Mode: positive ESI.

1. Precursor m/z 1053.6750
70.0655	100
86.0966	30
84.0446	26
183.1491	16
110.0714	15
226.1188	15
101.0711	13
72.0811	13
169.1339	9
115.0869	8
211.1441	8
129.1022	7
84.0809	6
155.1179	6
By mass alone: 169.1339 C9H17N2O+, 155.1179 C8H15N2O+, 129.1022 C6H13N2O+, 115.0869 C5H11N2O+, 110.0714 C5H8N3+, 101.0711 C4H9N2O+, 86.0966 C5H12N+, 84.0809 C5H10N+, 84.0446 C4H6NO+, 72.0811 C4H10N+, 70.0655 C4H8N+. tR 265 s.

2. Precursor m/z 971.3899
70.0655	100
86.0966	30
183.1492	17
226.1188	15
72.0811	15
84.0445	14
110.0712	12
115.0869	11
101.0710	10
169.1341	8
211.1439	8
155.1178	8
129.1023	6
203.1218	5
By mass alone: 169.1341 C9H17N2O+, 155.1178 C8H15N2O+, 129.1023 C6H13N2O+, 115.0869 C5H11N2O+, 110.0712 C5H8N3+, 101.0710 C4H9N2O+, 86.0966 C5H12N+, 84.0445 C4H6NO+, 72.0811 C4H10N+, 70.0655 C4H8N+. tR 246 s.

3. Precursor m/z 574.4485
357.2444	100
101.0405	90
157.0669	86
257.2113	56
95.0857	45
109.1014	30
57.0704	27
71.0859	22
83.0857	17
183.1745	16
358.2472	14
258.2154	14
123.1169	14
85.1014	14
By mass alone: 123.1169 C9H15+, 109.1014 C8H13+, 95.0857 C7H11+, 85.1014 C6H13+, 83.0857 C6H11+, 71.0859 C5H11+, 57.0704 C4H9+. tR 307 s.

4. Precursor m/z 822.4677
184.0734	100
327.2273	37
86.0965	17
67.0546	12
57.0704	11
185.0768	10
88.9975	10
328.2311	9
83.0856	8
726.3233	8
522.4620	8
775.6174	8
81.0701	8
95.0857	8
By mass alone: 95.0857 C7H11+, 86.0965 C5H12N+, 83.0856 C6H11+, 81.0701 C6H9+, 67.0546 C5H7+, 57.0704 C4H9+. tR 389 s.

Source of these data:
Sample origin: Homo sapiens
Instrument: Q Exactive
Study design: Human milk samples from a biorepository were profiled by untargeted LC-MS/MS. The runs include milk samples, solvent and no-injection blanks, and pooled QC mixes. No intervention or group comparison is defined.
Material: human milk
Tags: Human milk, Breastmilk
